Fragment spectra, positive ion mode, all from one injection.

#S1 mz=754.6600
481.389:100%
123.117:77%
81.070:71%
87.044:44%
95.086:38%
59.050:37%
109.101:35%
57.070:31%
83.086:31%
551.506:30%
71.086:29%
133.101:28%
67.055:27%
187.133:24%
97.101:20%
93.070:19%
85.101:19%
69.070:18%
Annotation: By mass alone: 123.117 C9H15+, 109.101 C8H13+, 97.101 C7H13+, 95.086 C7H11+, 93.070 C7H9+, 87.044 C4H7O2+, 85.101 C6H13+, 83.086 C6H11+, 81.070 C6H9+, 71.086 C5H11+, 69.070 C5H9+, 67.055 C5H7+, 59.050 C3H7O+, 57.070 C4H9+. Tentative formulas, best first: C45H88NO7+ (100% of fragment height). RT 410 s.

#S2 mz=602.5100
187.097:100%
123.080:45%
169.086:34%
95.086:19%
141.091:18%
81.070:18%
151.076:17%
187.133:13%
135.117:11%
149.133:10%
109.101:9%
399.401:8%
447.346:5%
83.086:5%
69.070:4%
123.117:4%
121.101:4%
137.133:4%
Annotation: C38H68NO4+; most likely C38H64O4 as [M+NH4]+. No structure assigned. Estimated probability 0.77. RT 414 s.
Peak assignments: 447.346: C28H47O4+ | 399.401: C29H51+ | 187.133: C10H19O3+ | 187.097: C9H15O4+ | 169.086: C9H13O3+ | 151.076: C9H11O2+ | 149.133: C11H17+ | 141.091: C8H13O2+ | 135.117: C10H15+ | 109.101: C8H13+ | 95.086: C7H11+ | 83.086: C6H11+ | 81.070: C6H9+

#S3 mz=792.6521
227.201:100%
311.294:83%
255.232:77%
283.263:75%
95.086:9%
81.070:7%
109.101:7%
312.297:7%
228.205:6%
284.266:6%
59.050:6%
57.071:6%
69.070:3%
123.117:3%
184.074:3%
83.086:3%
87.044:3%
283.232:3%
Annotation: [M+NH4]+ of C44H86O10; a weak lead is CCCCCCCCCCCCCCCCCC(=O)OCCOCCOCCOCCOCCOCCOCCOC(=O)CCCCCCCCCCC or something close to it. Likely class: Glycerolipids. Estimated probability 0.56. RT 400 s.
Ranked candidates for C44H86O10 [M+NH4]+: 0.56 CCCCCCCCCCCCCCCCCC(=O)OCCOCCOCCOCCOCCOCCOCCOC(=O)CCCCCCCCCCC | 0.44 none of these
Peak assignments: 311.294: C20H39O2+ | 283.263: C18H35O2+ | 255.232: C16H31O2+ | 227.201: C14H27O2+ | 109.101: C8H13+ | 95.086: C7H11+ | 81.070: C6H9+ | 59.050: C3H7O+ | 57.071: C4H9+

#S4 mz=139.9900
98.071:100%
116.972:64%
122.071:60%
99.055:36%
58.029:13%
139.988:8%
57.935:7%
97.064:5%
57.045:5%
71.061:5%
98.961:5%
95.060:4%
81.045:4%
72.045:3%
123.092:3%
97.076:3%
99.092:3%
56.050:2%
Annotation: No annotation. RT 382 s.

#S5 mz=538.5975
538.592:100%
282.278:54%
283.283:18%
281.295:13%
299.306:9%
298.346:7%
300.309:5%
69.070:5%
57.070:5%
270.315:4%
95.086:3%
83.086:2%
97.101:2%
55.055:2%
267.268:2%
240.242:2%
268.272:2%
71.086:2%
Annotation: By mass alone: 69.070 C5H9+, 57.070 C4H9+. RT 399 s.

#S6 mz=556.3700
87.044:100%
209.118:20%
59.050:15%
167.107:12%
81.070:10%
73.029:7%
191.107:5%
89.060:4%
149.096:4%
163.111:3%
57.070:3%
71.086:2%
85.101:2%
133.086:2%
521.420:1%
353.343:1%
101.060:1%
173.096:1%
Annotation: Tentative composition C26H54NO11+. This spectrum alone may not be enough to confirm it. Estimated probability 0.58. RT 384 s.
Ranked candidates for C26H50O11 [M+NH4]+: 0.29 CCCCCCCCCC(=O)OCCOCCOCCOCCOCCOCCOCCOCC(=O)O | 0.71 none of these
Peak assignments: 209.118: C12H17O3+ | 191.107: C12H15O2+ | 167.107: C10H15O2+ | 89.060: C4H9O2+ | 87.044: C4H7O2+ | 81.070: C6H9+ | 73.029: C3H5O2+ | 59.050: C3H7O+

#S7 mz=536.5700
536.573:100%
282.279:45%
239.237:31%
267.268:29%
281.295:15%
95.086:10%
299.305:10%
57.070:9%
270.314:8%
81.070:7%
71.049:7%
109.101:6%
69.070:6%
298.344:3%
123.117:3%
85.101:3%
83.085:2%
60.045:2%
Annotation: By mass alone: 123.117 C9H15+, 109.101 C8H13+, 95.086 C7H11+, 85.101 C6H13+, 83.085 C6H11+, 81.070 C6H9+, 69.070 C5H9+, 60.045 C2H6NO+, 57.070 C4H9+. RT 400 s.

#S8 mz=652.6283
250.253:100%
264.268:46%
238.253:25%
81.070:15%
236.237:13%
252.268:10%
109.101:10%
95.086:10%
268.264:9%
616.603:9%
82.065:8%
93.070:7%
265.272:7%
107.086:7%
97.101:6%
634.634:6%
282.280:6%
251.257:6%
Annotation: Tentative composition C41H82NO4+. Another ion of the same compound would help confirm this. Estimated probability 0.50. RT 381 s.
Peak assignments: 616.603: C41H78NO2+ (2 H2O lost) | 282.280: C18H36NO+ | 268.264: C17H34NO+ | 264.268: C18H34N+ | 252.268: C17H34N+ | 250.253: C17H32N+ | 238.253: C16H32N+ | 236.237: C16H30N+ | 109.101: C8H13+ | 107.086: C8H11+ | 97.101: C7H13+ | 95.086: C7H11+ | 93.070: C7H9+ | 82.065: C5H8N+ | 81.070: C6H9+

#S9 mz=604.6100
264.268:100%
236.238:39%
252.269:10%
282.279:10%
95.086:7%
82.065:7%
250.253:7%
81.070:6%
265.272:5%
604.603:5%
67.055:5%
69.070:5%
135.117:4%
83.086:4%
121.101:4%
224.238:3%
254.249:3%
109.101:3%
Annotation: By mass alone: 95.086 C7H11+, 82.065 C5H8N+, 81.070 C6H9+. RT 401 s.

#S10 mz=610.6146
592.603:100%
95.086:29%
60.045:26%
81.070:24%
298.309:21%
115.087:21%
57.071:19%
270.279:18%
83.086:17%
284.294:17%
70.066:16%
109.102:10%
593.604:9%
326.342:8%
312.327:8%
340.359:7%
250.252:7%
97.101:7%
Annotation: Likely the lipid Cer 39:0;O2 (C39H79NO3, [M+H]+). Estimated probability 0.82. RT 400 s.
Peak assignments: 592.603: C39H78NO2+ (H2O lost) | 340.359: C22H46NO+ | 326.342: C21H44NO+ | 312.327: C20H42NO+ | 298.309: C19H40NO+ | 284.294: C18H38NO+ | 270.279: C17H36NO+ | 250.252: C17H32N+ | 109.102: C8H13+ | 97.101: C7H13+ | 95.086: C7H11+ | 83.086: C6H11+ | 81.070: C6H9+ | 70.066: C4H8N+ | 60.045: C2H6NO+ | 57.071: C4H9+

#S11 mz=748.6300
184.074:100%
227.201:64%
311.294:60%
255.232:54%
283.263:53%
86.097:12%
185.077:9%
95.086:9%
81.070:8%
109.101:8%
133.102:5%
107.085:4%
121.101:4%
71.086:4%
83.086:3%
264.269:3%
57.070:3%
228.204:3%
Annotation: By mass alone: 109.101 C8H13+, 95.086 C7H11+, 86.097 C5H12N+, 81.070 C6H9+. RT 408 s.

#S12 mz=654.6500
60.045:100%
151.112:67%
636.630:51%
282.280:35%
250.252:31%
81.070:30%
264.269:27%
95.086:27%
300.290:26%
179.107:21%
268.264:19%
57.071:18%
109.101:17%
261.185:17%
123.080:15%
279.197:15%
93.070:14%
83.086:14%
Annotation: By mass alone: 109.101 C8H13+, 95.086 C7H11+, 93.070 C7H9+, 83.086 C6H11+, 81.070 C6H9+, 60.045 C2H6NO+, 57.071 C4H9+. RT 396 s.

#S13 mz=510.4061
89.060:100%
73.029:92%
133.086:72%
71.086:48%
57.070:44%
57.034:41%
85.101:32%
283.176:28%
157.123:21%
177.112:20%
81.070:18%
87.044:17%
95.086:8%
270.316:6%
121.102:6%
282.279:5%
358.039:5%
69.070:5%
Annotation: By mass alone: 95.086 C7H11+, 89.060 C4H9O2+, 87.044 C4H7O2+, 85.101 C6H13+, 81.070 C6H9+, 73.029 C3H5O2+, 71.086 C5H11+, 57.070 C4H9+, 57.034 C3H5O+. Possible markers: 89.060 (polyethylene glycol unit). RT 389 s.

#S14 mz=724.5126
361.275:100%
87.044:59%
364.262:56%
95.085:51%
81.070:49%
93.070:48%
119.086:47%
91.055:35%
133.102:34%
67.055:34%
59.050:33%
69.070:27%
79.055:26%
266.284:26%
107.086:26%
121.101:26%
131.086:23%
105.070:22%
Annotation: By mass alone: 131.086 C10H11+, 119.086 C9H11+, 107.086 C8H11+, 105.070 C8H9+, 95.085 C7H11+, 93.070 C7H9+, 91.055 C7H7+, 87.044 C4H7O2+, 81.070 C6H9+, 79.055 C6H7+, 69.070 C5H9+, 67.055 C5H7+, 59.050 C3H7O+. Possible markers: 91.055 (benzyl or tropylium). Tentative formulas, best first: C37H75NO10P+ (100% of fragment height). RT 396 s.

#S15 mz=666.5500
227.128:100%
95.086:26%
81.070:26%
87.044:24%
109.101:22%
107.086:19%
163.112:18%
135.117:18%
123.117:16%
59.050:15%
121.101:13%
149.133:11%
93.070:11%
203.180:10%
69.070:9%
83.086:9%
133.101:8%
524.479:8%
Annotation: By mass alone: 149.133 C11H17+, 135.117 C10H15+, 123.117 C9H15+, 109.101 C8H13+, 107.086 C8H11+, 95.086 C7H11+, 93.070 C7H9+, 87.044 C4H7O2+, 83.086 C6H11+, 81.070 C6H9+, 69.070 C5H9+, 59.050 C3H7O+. Tentative formulas, best first: C36H76NO9+ (100% of fragment height). RT 416 s.

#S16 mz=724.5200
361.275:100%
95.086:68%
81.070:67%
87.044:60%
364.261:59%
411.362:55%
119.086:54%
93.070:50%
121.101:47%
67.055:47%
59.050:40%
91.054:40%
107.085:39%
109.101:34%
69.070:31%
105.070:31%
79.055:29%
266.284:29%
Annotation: Tentative composition C39H76NNaO7P+. This scan alone may not settle the call. Estimated probability 0.58. RT 408 s.
Peak assignments: 361.275: C23H37O3+ | 266.284: C18H36N+ | 119.086: C9H11+ | 109.101: C8H13+ | 107.085: C8H11+ | 105.070: C8H9+ | 95.086: C7H11+ | 93.070: C7H9+ | 91.054: C7H7+ | 87.044: C4H7O2+ | 81.070: C6H9+ | 79.055: C6H7+ | 69.070: C5H9+ | 67.055: C5H7+ | 59.050: C3H7O+

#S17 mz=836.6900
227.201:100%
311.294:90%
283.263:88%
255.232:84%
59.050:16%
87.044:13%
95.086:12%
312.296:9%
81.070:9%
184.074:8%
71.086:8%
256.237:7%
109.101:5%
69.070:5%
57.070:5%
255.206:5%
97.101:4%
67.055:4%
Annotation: Tentative composition C46H94NO11+. Estimated probability 0.64. RT 393 s.
Ranked candidates for C46H90O11 [M+NH4]+: 0.51 CCCCCCCCCCCCCCCCCC(=O)OCCOCCOCCOCCOCCOCCOCCOCCOC(=O)CCCCCCCCCCC | 0.49 none of these
Peak assignments: 311.294: C20H39O2+ | 283.263: C18H35O2+ | 255.232: C16H31O2+ | 227.201: C14H27O2+ | 109.101: C8H13+ | 97.101: C7H13+ | 95.086: C7H11+ | 87.044: C4H7O2+ | 81.070: C6H9+ | 71.086: C5H11+ | 69.070: C5H9+ | 67.055: C5H7+ | 59.050: C3H7O+ | 57.070: C4H9+

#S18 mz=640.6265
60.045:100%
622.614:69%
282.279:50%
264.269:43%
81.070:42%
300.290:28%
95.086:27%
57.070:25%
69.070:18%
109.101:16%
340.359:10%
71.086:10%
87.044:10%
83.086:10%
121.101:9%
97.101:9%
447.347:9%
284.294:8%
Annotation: Tentatively the lipid Cer 40:0;O3 (C40H81NO4, [M+H]+). Estimated probability 0.61. RT 396 s.
Peak assignments: 622.614: C40H80NO3+ (H2O lost) | 340.359: C22H46NO+ | 300.290: C18H38NO2+ | 284.294: C18H38NO+ | 282.279: C18H36NO+ | 264.269: C18H34N+ | 109.101: C8H13+ | 97.101: C7H13+ | 95.086: C7H11+ | 87.044: C4H7O2+ | 83.086: C6H11+ | 81.070: C6H9+ | 71.086: C5H11+ | 69.070: C5H9+ | 60.045: C2H6NO+ | 57.070: C4H9+

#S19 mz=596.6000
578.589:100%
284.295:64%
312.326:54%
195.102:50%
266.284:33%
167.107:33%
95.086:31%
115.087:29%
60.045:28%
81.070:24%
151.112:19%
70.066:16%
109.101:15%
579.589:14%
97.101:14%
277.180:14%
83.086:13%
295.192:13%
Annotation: Likely the lipid Cer 38:0;O2 (C38H77NO3, [M+H]+). Estimated probability 0.79. RT 394 s.
Peak assignments: 578.589: C38H76NO2+ (H2O lost) | 312.326: C20H42NO+ | 284.295: C18H38NO+ | 266.284: C18H36N+ | 167.107: C10H15O2+ | 151.112: C10H15O+ | 109.101: C8H13+ | 97.101: C7H13+ | 95.086: C7H11+ | 83.086: C6H11+ | 81.070: C6H9+ | 70.066: C4H8N+ | 60.045: C2H6NO+

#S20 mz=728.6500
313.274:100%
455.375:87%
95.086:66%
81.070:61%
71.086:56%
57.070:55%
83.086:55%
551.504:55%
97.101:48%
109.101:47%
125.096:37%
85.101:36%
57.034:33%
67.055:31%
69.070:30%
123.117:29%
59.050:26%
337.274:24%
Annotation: By mass alone: 123.117 C9H15+, 109.101 C8H13+, 97.101 C7H13+, 95.086 C7H11+, 85.101 C6H13+, 83.086 C6H11+, 81.070 C6H9+, 71.086 C5H11+, 69.070 C5H9+, 67.055 C5H7+, 59.050 C3H7O+, 57.070 C4H9+, 57.034 C3H5O+. Tentative formulas, best first: C47H86NO4+ (100% of fragment height). RT 387 s.

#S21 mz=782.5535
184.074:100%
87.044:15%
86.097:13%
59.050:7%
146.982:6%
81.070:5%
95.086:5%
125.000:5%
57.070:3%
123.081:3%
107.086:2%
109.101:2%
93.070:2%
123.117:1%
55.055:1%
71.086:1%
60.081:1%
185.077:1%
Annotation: By mass alone: 87.044 C4H7O2+, 86.097 C5H12N+, 81.070 C6H9+, 59.050 C3H7O+. RT 417 s.

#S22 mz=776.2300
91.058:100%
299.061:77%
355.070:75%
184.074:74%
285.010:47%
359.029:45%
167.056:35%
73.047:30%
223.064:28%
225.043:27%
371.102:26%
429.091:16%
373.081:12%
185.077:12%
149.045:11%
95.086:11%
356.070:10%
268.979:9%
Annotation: Likely siloxane background ion. Estimated probability 0.95. RT 382 s.

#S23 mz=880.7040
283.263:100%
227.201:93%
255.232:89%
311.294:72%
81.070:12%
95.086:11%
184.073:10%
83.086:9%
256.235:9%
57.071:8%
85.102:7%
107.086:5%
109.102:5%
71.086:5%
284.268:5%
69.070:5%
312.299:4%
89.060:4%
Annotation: [M+NH4]+ of C48H94O12; a weak lead is CCCCCCCCCCCCCCCCCC(=O)OCCOCCOCCOCCOCCOCCOCCOCCOCCOC(=O)CCCCCCCCCCC or something close to it. Estimated probability 0.52. RT 386 s.
Ranked candidates for C48H94O12 [M+NH4]+: 0.52 CCCCCCCCCCCCCCCCCC(=O)OCCOCCOCCOCCOCCOCCOCCOCCOCCOC(=O)CCCCCCCCCCC | 0.48 none of these
Peak assignments: 311.294: C20H39O2+ | 283.263: C18H35O2+ | 255.232: C16H31O2+ | 227.201: C14H27O2+ | 184.073: C9H12O4+• | 109.102: C8H13+ | 107.086: C8H11+ | 95.086: C7H11+ | 85.102: C6H13+ | 83.086: C6H11+ | 81.070: C6H9+ | 71.086: C5H11+ | 69.070: C5H9+ | 57.071: C4H9+

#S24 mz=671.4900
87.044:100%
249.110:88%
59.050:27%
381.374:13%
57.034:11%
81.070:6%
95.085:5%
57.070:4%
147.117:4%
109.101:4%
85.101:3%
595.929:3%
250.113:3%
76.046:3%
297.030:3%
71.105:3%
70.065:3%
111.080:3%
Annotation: Tentative composition C39H68NaO7+. Another ion of the same compound would help confirm this. Estimated probability 0.64. RT 416 s.
Peak assignments: 381.374: C25H49O2+ | 249.110: C12H18NaO4+ | 147.117: C11H15+ | 95.085: C7H11+ | 87.044: C4H7O2+ | 81.070: C6H9+ | 59.050: C3H7O+ | 57.070: C4H9+ | 57.034: C3H5O+

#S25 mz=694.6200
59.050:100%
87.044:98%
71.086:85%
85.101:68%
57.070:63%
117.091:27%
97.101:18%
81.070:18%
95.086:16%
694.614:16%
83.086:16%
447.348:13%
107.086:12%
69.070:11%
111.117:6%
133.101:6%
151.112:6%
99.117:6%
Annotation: C39H84NO8+; most likely C39H80O8 as [M+NH4]+. No structure assigned. Likely class: Organooxygen compounds. Estimated probability 0.85. RT 399 s.
Ranked candidates for C39H80O8 [M+NH4]+: 0.13 CCCCCCCCCCCCCCCCCCOCC(C)OCC(C)OCC(C)OCC(C)OCC(C)OCC(C)OCC(C)O (in silico) | 0.06 CCCCCCCCCCCCCCCCCCOC(C)COC(C)COC(C)COC(C)COC(C)COC(C)COC(C)CO | 0.81 none of these
Peak assignments: 694.614: C39H84NO8+ precursor | 151.112: C10H15O+ | 117.091: C6H13O2+ | 111.117: C8H15+ | 107.086: C8H11+ | 99.117: C7H15+ | 97.101: C7H13+ | 95.086: C7H11+ | 87.044: C4H7O2+ | 85.101: C6H13+ | 83.086: C6H11+ | 81.070: C6H9+ | 71.086: C5H11+ | 69.070: C5H9+ | 59.050: C3H7O+ | 57.070: C4H9+

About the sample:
Sample origin: Homo sapiens
MS platform: Q Exactive
This injection: extract: ethanol-water (9:1); method: C18 positive ESI, Q Exactive; clinical group: healthy; material: vagina
Project: Amerindians UrbanizationGradient
